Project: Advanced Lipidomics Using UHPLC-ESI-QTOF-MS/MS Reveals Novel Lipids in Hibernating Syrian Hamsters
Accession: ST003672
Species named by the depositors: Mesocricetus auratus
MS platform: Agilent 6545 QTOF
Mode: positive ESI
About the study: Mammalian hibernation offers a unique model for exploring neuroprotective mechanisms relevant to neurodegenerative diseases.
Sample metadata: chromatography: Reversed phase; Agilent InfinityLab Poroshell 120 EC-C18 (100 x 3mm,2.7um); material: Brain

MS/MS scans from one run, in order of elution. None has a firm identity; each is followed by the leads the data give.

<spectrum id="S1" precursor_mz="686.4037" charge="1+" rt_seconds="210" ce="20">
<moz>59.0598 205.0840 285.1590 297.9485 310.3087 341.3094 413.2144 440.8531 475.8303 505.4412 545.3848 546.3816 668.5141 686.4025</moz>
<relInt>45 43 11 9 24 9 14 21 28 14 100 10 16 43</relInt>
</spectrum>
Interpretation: Precursor loses C2H8NO4P to 545.3848. Fragments with one fitting formula: 59.0598 C2H7N2+. No confident formula. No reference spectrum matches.

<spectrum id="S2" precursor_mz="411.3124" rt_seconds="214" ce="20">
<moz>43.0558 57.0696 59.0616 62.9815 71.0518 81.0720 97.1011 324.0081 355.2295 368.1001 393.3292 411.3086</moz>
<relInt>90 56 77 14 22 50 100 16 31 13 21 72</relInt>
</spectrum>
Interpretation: Fragments with one fitting formula: 97.1011 C7H13+, 59.0616 C2H7N2+, 57.0696 C4H9+, 43.0558 C3H7+. Candidate ion formulas, none certain: C25H39N4O+ (score 0.10, explains 52%). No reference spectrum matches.

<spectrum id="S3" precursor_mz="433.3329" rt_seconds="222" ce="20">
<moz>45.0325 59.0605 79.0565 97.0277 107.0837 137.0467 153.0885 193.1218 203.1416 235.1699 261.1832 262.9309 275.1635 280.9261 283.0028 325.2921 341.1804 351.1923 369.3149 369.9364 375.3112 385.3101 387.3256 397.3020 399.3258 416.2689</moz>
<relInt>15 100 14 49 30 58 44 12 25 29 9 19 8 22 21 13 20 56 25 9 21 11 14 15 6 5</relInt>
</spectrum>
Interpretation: Fragments with one fitting formula: 59.0605 C2H7N2+, 45.0325 C2H5O+. No confident formula. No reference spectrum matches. The spectrum may be mixed.
